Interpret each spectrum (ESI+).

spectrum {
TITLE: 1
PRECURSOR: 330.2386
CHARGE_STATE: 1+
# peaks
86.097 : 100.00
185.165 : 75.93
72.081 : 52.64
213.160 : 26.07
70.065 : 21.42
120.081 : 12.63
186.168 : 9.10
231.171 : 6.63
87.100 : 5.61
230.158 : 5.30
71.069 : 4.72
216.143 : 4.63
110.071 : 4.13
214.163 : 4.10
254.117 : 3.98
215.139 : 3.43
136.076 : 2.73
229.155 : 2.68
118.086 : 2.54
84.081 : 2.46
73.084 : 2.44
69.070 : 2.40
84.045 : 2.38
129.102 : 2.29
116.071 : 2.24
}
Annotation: Likely formula C16H31N3O4 ([M+H]+, ion C16H32N3O4+). Estimated probability 0.99. Retention time: 1.9 min.
Assigned peaks: 231.171 C11H23N2O3+ (loss of C5H9NO); 213.160 C11H21N2O2+; 185.165 C10H21N2O+; 110.071 C5H8N3+; 86.097 C5H12N+; 72.081 C4H10N+; 70.065 C4H8N+
Chance of each structure for C16H31N3O4 [M+H]+: Leu-Val-Val, CC(C)CC(N)C(=O)NC(C(=O)NC(C(=O)O)C(C)C)C(C)C (11%); Ile-Val-Val, CCC(C)C(N)C(=O)NC(C(=O)NC(C(=O)O)C(C)C)C(C)C (5%); Val-Ile-Val, CCC(C)C(NC(=O)C(N)C(C)C)C(=O)NC(C(=O)O)C(C)C (5%); Val-Leu-Val, CC(C)CC(NC(=O)C(N)C(C)C)C(=O)NC(C(=O)O)C(C)C (3%); none of these (76%)

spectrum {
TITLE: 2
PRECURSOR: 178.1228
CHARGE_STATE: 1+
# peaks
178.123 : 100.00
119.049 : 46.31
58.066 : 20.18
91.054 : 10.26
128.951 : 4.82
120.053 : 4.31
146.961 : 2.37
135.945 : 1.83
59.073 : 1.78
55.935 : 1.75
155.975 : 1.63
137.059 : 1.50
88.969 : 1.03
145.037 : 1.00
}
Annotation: Likely trimethyl(phenacyl)azanium, C[N+](C)(C)CC(=O)c1ccccc1 (C11H16NO, [M]+). A better scan would help confirm this. Estimated probability 0.72. Retention time: 1.7 min.
Assigned peaks: 178.123 C11H16NO+ precursor; 119.049 C8H7O+ (piece *CC(=O)c1ccccc1); 91.054 C7H7+ (loss of C4H9NO); 58.066 C3H8N+ dimethyliminium
Chance of each structure for C11H16NO [M]+: trimethyl(phenacyl)azanium, C[N+](C)(C)CC(=O)c1ccccc1 (72%); none of these (28%)

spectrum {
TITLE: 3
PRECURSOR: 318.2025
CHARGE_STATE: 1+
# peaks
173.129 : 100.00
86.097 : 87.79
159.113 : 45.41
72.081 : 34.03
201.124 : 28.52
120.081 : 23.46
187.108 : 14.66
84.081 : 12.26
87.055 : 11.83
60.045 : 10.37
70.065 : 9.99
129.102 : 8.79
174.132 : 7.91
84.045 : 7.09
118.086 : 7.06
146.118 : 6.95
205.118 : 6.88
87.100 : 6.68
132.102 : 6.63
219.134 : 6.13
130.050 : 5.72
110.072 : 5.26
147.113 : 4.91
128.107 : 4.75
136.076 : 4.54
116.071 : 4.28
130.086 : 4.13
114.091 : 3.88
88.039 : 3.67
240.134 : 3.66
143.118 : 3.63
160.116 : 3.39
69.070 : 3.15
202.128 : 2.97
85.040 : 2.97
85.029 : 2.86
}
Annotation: Tentatively Ser-Val-Leu, CC(C)CC(NC(=O)C(NC(=O)C(N)CO)C(C)C)C(=O)O or a related isomer (C14H27N3O5, [M+H]+). Class: Carboxylic acids and derivatives. Estimated probability 0.51. Retention time: 1.8 min.
Assigned peaks: 219.134 C9H19N2O4+ (loss of C5H9NO); 205.118 C8H17N2O4+; 201.124 C9H17N2O3+; 187.108 C8H15N2O3+; 173.129 C8H17N2O2+; 159.113 C7H15N2O2+; 147.113 C6H15N2O2+; 146.118 C7H16NO2+; 136.076 C8H10NO+; 132.102 C6H14NO2+; 130.086 C6H12NO2+; 130.050 C5H8NO3+; 129.102 C6H13N2O+; 128.107 C7H14NO+; 118.086 C5H12NO2+; 116.071 C5H10NO2+; 110.072 C5H8N3+; 87.055 C3H7N2O+; 86.097 C5H12N+; 84.081 C5H10N+; 84.045 C4H6NO+; 72.081 C4H10N+; 70.065 C4H8N+; 60.045 C2H6NO+
Chance of each structure for C14H27N3O5 [M+H]+: Ser-Val-Ile, CCC(C)C(NC(=O)C(NC(=O)C(N)CO)C(C)C)C(=O)O (20%); Ser-Val-Leu, CC(C)CC(NC(=O)C(NC(=O)C(N)CO)C(C)C)C(=O)O (15%); Ser-Leu-Val, CC(C)CC(NC(=O)C(N)CO)C(=O)NC(C(=O)O)C(C)C (7%); none of these (58%)

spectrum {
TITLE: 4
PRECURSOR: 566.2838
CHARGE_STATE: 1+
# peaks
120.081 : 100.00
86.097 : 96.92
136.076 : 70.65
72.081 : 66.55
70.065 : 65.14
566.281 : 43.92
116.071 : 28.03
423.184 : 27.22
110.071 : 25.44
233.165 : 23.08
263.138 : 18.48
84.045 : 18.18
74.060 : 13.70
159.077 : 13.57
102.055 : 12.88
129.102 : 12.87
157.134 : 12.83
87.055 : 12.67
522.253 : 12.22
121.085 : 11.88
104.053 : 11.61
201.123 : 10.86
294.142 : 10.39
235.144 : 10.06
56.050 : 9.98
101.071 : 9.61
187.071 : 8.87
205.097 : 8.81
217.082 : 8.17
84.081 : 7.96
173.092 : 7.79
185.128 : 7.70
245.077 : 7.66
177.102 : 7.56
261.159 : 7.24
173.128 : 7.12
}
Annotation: Tentative composition C26H40N5O9+. A better scan would help confirm this. Estimated probability 0.71. Retention time: 1.9 min.
Assigned peaks: 566.281 C26H40N5O9+ precursor; 522.253 C24H36N5O8+ (loss of C2H4O); 263.138 C14H19N2O3+; 261.159 C15H21N2O2+; 245.077 C9H13N2O6+; 235.144 C13H19N2O2+; 233.165 C14H21N2O+; 217.082 C8H13N2O5+; 205.097 C11H13N2O2+; 201.123 C9H17N2O3+; 187.071 C7H11N2O4+; 185.128 C9H17N2O2+; 177.102 C10H13N2O+; 173.128 C8H17N2O2+; 173.092 C7H13N2O3+; 159.077 C6H11N2O3+; 157.134 C8H17N2O+; 136.076 C8H10NO+; 129.102 C6H13N2O+; 116.071 C5H10NO2+; 110.071 C5H8N3+; 102.055 C4H8NO2+; 101.071 C4H9N2O+; 87.055 C3H7N2O+; 86.097 C5H12N+; 84.081 C5H10N+; 84.045 C4H6NO+; 74.060 C3H8NO+; 72.081 C4H10N+; 70.065 C4H8N+; 56.050 C3H6N+

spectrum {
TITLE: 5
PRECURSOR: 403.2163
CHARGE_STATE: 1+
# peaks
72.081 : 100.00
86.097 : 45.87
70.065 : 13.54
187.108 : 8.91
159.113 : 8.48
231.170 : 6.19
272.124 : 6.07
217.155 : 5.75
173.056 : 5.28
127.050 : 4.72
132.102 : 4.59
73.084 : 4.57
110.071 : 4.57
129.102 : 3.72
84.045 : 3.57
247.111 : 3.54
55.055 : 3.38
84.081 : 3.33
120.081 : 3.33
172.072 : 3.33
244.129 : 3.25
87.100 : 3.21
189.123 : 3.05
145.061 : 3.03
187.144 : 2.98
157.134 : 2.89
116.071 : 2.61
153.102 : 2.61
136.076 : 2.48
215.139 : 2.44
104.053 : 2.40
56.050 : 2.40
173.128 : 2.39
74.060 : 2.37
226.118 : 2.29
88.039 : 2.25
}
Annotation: Likely formula C17H30N4O7 ([M+H]+, ion C17H31N4O7+). A better scan would help confirm this. Estimated probability 0.80. Retention time: 1.8 min.
Assigned peaks: 272.124 C11H18N3O5+; 231.170 C11H23N2O3+; 217.155 C10H21N2O3+; 187.108 C8H15N2O3+; 173.056 C6H9N2O4+; 159.113 C7H15N2O2+; 132.102 C6H14NO2+; 127.050 C5H7N2O2+; 110.071 C5H8N3+; 86.097 C5H12N+; 72.081 C4H10N+; 70.065 C4H8N+

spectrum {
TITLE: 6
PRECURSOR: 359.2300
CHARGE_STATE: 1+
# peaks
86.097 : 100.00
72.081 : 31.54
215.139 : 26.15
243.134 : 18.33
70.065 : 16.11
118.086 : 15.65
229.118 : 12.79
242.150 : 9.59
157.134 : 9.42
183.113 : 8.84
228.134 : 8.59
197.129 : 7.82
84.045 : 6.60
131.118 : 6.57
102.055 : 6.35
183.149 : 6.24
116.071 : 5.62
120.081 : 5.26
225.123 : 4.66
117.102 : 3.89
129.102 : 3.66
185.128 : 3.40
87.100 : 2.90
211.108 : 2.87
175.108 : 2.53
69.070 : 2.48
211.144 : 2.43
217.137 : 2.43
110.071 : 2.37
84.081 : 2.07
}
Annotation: Tentatively Ile-Gln-Val, CCC(C)C(N)C(=O)NC(CCC(N)=O)C(=O)NC(C(=O)O)C(C)C or a related isomer (C16H30N4O5, [M+H]+). Estimated probability 0.52. Retention time: 1.9 min.
Assigned peaks: 243.134 C11H19N2O4+; 242.150 C11H20N3O3+; 229.118 C10H17N2O4+; 228.134 C10H18N3O3+; 225.123 C11H17N2O3+; 215.139 C10H19N2O3+; 197.129 C10H17N2O2+; 183.149 C10H19N2O+; 183.113 C9H15N2O2+; 157.134 C8H17N2O+; 131.118 C6H15N2O+; 118.086 C5H12NO2+; 116.071 C5H10NO2+; 102.055 C4H8NO2+; 86.097 C5H12N+; 84.045 C4H6NO+; 72.081 C4H10N+; 70.065 C4H8N+
Chance of each structure for C16H30N4O5 [M+H]+: Ile-Gln-Val, CCC(C)C(N)C(=O)NC(CCC(N)=O)C(=O)NC(C(=O)O)C(C)C (38%); Leu-Gln-Val, CC(C)CC(N)C(=O)NC(CCC(N)=O)C(=O)NC(C(=O)O)C(C)C (11%); none of these (51%)

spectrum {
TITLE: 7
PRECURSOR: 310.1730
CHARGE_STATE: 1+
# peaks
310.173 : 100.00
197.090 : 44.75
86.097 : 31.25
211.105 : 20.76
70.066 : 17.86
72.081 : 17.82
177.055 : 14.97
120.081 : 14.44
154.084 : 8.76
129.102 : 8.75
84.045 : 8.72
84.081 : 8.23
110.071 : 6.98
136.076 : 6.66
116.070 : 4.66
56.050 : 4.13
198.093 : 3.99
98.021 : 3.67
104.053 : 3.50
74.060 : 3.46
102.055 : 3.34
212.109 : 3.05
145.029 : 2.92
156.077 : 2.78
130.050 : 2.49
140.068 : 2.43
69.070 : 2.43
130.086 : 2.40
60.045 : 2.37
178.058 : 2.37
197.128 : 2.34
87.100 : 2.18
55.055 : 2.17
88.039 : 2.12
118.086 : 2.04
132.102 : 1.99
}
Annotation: Likely formula C13H25N3O4 ([M+Na]+, ion C13H25N3NaO4+). Estimated probability 0.89. Retention time: 1.8 min.
Assigned peaks: 310.173 C13H25N3NaO4+ precursor; 211.105 C8H16N2NaO3+ (loss of C5H9NO); 197.128 C10H17N2O2+; 197.090 C7H14N2NaO3+; 156.077 C6H10N3O2+; 154.084 C6H13NNaO2+; 145.029 C9H5O2+; 140.068 C5H11NNaO2+; 136.076 C8H10NO+; 132.102 C6H14NO2+; 130.086 C6H12NO2+; 130.050 C5H8NO3+; 129.102 C6H13N2O+; 118.086 C5H12NO2+; 116.070 C5H10NO2+; 110.071 C5H8N3+; 102.055 C4H8NO2+; 98.021 C2H5NNaO2+; 88.039 C3H6NO2+; 86.097 C5H12N+; 84.081 C5H10N+; 84.045 C4H6NO+; 74.060 C3H8NO+; 72.081 C4H10N+; 70.066 C4H8N+; 69.070 C5H9+; 60.045 C2H6NO+; 56.050 C3H6N+; 55.055 C4H7+
Chance of each structure for C13H25N3O4 [M+Na]+: Ile-Gly-Val, CCC(C)C(N)C(=O)NCC(=O)NC(C(=O)O)C(C)C (13%); none of these (87%)

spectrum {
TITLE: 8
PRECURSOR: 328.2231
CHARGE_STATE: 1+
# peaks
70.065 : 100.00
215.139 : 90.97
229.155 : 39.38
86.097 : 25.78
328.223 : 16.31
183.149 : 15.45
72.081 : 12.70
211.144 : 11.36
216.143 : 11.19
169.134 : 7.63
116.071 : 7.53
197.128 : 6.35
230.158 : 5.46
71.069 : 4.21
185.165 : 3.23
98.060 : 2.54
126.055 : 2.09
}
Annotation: Tentatively CCC(C)C(NC(=O)C1CCCN1C(=O)C(N)C(C)C)C(=O)O or a related isomer (C16H29N3O4, [M+H]+). Estimated probability 0.52. Retention time: 1.9 min.
Assigned peaks: 328.223 C16H30N3O4+ precursor; 229.155 C11H21N2O3+ (loss of C5H9NO); 215.139 C10H19N2O3+; 211.144 C11H19N2O2+; 197.128 C10H17N2O2+; 183.149 C10H19N2O+; 169.134 C9H17N2O+; 116.071 C5H10NO2+; 86.097 C5H12N+; 72.081 C4H10N+; 70.065 C4H8N+
Chance of each structure for C16H29N3O4 [M+H]+: Ile-Pro-Val, CCC(C)C(N)C(=O)N1CCCC1C(=O)NC(C(=O)O)C(C)C (28%); Leu-Pro-Val, CC(C)CC(N)C(=O)N1CCCC1C(=O)NC(C(=O)O)C(C)C (10%); CCC(C)C(NC(=O)C1CCCN1C(=O)C(N)C(C)C)C(=O)O (3%); none of these (59%)

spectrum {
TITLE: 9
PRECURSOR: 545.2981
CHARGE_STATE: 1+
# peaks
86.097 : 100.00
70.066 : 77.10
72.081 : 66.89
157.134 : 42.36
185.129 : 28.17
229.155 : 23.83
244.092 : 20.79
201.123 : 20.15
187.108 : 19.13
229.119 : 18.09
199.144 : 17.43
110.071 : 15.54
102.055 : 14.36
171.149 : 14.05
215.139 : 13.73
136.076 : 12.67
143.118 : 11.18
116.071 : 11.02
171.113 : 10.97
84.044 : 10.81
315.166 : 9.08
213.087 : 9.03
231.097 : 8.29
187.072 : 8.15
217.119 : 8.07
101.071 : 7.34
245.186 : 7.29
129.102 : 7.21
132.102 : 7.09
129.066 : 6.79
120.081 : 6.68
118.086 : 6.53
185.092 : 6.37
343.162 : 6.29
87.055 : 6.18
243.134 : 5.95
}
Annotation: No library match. No formula scored well. By mass alone: 157.134 C8H17N2O+, 136.076 C8H10NO+, 129.066 C5H9N2O2+, 118.086 C5H12NO2+, 116.071 C5H10NO2+, 102.055 C4H8NO2+, 101.071 C4H9N2O+, 87.055 C3H7N2O+, 86.097 C5H12N+, 84.044 C4H6NO+, 72.081 C4H10N+, 70.066 C4H8N+. Retention time: 1.7 min.

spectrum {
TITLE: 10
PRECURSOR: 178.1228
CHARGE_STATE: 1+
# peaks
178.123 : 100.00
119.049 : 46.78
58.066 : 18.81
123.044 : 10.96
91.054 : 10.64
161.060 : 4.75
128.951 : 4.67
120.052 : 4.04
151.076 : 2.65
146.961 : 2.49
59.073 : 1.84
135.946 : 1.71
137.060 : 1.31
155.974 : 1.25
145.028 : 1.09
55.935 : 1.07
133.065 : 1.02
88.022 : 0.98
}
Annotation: Likely trimethyl(phenacyl)azanium, C[N+](C)(C)CC(=O)c1ccccc1 (C11H16NO, [M]+). A better scan would help confirm this. Estimated probability 0.72. Retention time: 1.9 min.
Assigned peaks: 178.123 C11H16NO+ precursor; 119.049 C8H7O+ (piece *CC(=O)c1ccccc1); 91.054 C7H7+ (loss of C4H9NO); 58.066 C3H8N+ dimethyliminium
Chance of each structure for C11H16NO [M]+: trimethyl(phenacyl)azanium, C[N+](C)(C)CC(=O)c1ccccc1 (72%); none of these (28%)

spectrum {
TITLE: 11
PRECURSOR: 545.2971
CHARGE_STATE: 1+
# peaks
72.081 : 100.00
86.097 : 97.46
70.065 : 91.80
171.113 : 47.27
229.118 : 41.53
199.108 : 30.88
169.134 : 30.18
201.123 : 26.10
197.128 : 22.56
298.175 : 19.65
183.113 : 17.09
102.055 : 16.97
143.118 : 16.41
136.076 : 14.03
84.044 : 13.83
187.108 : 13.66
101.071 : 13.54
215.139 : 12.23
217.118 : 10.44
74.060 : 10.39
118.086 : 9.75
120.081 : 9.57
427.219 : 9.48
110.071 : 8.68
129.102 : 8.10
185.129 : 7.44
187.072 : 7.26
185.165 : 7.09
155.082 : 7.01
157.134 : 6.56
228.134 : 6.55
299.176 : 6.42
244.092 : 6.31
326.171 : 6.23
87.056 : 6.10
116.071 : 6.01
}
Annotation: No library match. No formula scored well. By mass alone: 155.082 C7H11N2O2+, 118.086 C5H12NO2+, 116.071 C5H10NO2+, 102.055 C4H8NO2+, 101.071 C4H9N2O+, 87.056 C3H7N2O+, 86.097 C5H12N+, 84.044 C4H6NO+, 74.060 C3H8NO+, 72.081 C4H10N+, 70.065 C4H8N+. Retention time: 1.9 min.

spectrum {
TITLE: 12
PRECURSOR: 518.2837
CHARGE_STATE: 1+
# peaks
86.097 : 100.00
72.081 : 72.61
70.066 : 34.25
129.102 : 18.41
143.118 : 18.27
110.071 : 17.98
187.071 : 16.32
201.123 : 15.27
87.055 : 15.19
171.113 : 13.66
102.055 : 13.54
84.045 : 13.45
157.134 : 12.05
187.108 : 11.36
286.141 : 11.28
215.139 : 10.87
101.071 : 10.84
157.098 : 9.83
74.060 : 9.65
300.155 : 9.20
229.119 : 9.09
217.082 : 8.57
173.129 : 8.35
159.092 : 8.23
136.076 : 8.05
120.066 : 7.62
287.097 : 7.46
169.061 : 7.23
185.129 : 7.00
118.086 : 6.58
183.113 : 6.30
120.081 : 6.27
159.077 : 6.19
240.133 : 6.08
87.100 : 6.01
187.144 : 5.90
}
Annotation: Likely formula C22H39N5O9 ([M+H]+, ion C22H40N5O9+). A better scan would help confirm this. Estimated probability 0.77. Retention time: 1.8 min.
Assigned peaks: 300.155 C13H22N3O5+; 287.097 C10H15N4O6+; 286.141 C12H20N3O5+; 240.133 C11H18N3O3+; 229.119 C10H17N2O4+; 217.082 C8H13N2O5+; 215.139 C10H19N2O3+; 201.123 C9H17N2O3+; 187.144 C9H19N2O2+; 187.108 C8H15N2O3+; 187.071 C7H11N2O4+; 185.129 C9H17N2O2+; 183.113 C9H15N2O2+; 173.129 C8H17N2O2+; 171.113 C8H15N2O2+; 169.061 C7H9N2O3+; 159.092 C10H11N2+; 159.077 C6H11N2O3+; 157.134 C8H17N2O+; 157.098 C7H13N2O2+; 143.118 C7H15N2O+; 136.076 C8H10NO+; 129.102 C6H13N2O+; 118.086 C5H12NO2+; 110.071 C5H8N3+; 102.055 C4H8NO2+; 101.071 C4H9N2O+; 87.055 C3H7N2O+; 86.097 C5H12N+; 84.045 C4H6NO+; 74.060 C3H8NO+; 72.081 C4H10N+; 70.066 C4H8N+

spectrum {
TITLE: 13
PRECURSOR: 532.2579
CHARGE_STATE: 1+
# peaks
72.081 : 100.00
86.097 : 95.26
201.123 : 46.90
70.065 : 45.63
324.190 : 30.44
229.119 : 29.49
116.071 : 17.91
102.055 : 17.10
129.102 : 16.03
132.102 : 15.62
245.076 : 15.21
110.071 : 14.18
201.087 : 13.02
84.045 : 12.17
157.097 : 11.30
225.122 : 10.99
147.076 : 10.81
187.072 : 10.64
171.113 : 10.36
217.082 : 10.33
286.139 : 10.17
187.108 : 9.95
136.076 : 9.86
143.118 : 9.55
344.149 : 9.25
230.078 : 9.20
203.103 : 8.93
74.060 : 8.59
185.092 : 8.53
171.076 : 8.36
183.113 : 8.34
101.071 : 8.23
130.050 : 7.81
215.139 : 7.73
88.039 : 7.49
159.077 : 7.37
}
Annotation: Likely formula C22H37N5O10 ([M+H]+, ion C22H38N5O10+). A better scan would help confirm this. Estimated probability 0.83. Retention time: 1.7 min.
Assigned peaks: 344.149 C19H22NO5+; 286.139 C12H20N3O5+; 245.076 C9H13N2O6+; 230.078 C8H12N3O5+; 229.119 C10H17N2O4+; 217.082 C8H13N2O5+; 215.139 C10H19N2O3+; 203.103 C8H15N2O4+; 201.123 C9H17N2O3+; 201.087 C8H13N2O4+; 187.108 C8H15N2O3+; 187.072 C7H11N2O4+; 185.092 C8H13N2O3+; 183.113 C9H15N2O2+; 171.113 C8H15N2O2+; 171.076 C7H11N2O3+; 159.077 C6H11N2O3+; 157.097 C7H13N2O2+; 147.076 C5H11N2O3+; 143.118 C7H15N2O+; 136.076 C8H10NO+; 132.102 C6H14NO2+; 130.050 C5H8NO3+; 129.102 C6H13N2O+; 116.071 C5H10NO2+; 110.071 C5H8N3+; 102.055 C4H8NO2+; 101.071 C4H9N2O+; 88.039 C3H6NO2+; 86.097 C5H12N+; 84.045 C4H6NO+; 74.060 C3H8NO+; 72.081 C4H10N+; 70.065 C4H8N+

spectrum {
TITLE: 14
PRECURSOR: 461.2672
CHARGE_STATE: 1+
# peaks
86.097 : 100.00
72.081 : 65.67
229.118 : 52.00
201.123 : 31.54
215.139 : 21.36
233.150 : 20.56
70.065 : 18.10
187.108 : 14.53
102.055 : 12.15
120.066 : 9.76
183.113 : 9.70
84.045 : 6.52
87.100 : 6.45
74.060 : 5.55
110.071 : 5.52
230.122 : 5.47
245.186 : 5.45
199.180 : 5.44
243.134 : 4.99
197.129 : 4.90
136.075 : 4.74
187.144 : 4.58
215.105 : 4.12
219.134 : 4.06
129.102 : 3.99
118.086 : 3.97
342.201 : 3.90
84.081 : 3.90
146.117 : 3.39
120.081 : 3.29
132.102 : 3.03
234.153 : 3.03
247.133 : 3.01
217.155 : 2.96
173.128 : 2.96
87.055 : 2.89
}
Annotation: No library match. Tentative formulas, best first: C22H41N2O6S+ 0.16. By mass alone: 102.055 C4H8NO2+, 86.097 C5H12N+, 84.045 C4H6NO+, 74.060 C3H8NO+, 72.081 C4H10N+, 70.065 C4H8N+. Retention time: 1.7 min.

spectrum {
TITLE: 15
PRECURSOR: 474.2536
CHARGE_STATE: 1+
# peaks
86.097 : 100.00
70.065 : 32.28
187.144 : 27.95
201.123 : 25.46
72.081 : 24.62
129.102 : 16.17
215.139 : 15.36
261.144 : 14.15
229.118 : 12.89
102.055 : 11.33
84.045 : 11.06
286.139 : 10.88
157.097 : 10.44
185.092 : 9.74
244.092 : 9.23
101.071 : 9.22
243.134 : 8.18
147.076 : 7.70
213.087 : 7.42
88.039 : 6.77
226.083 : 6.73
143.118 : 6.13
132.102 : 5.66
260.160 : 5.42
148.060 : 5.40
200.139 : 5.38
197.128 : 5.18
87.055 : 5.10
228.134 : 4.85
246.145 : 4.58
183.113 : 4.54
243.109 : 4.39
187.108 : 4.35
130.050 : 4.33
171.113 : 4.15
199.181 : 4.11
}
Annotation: Likely formula C20H35N5O8 ([M+H]+, ion C20H36N5O8+). A better scan would help confirm this. Estimated probability 0.90. Retention time: 1.8 min.
Assigned peaks: 286.139 C12H20N3O5+; 261.144 C11H21N2O5+; 260.160 C11H22N3O4+; 246.145 C10H20N3O4+; 244.092 C9H14N3O5+; 243.134 C11H19N2O4+; 229.118 C10H17N2O4+; 228.134 C10H18N3O3+; 226.083 C9H12N3O4+; 215.139 C10H19N2O3+; 213.087 C9H13N2O4+; 201.123 C9H17N2O3+; 200.139 C9H18N3O2+; 199.181 C11H23N2O+; 197.128 C10H17N2O2+; 187.144 C9H19N2O2+; 187.108 C8H15N2O3+; 185.092 C8H13N2O3+; 183.113 C9H15N2O2+; 171.113 C8H15N2O2+; 157.097 C7H13N2O2+; 148.060 C5H10NO4+; 147.076 C5H11N2O3+; 143.118 C7H15N2O+; 132.102 C6H14NO2+; 130.050 C5H8NO3+; 129.102 C6H13N2O+; 102.055 C4H8NO2+; 101.071 C4H9N2O+; 88.039 C3H6NO2+; 87.055 C3H7N2O+; 86.097 C5H12N+; 84.045 C4H6NO+; 72.081 C4H10N+; 70.065 C4H8N+

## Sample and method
Species: Mus musculus
Mass spectrometer: Q Exactive
Study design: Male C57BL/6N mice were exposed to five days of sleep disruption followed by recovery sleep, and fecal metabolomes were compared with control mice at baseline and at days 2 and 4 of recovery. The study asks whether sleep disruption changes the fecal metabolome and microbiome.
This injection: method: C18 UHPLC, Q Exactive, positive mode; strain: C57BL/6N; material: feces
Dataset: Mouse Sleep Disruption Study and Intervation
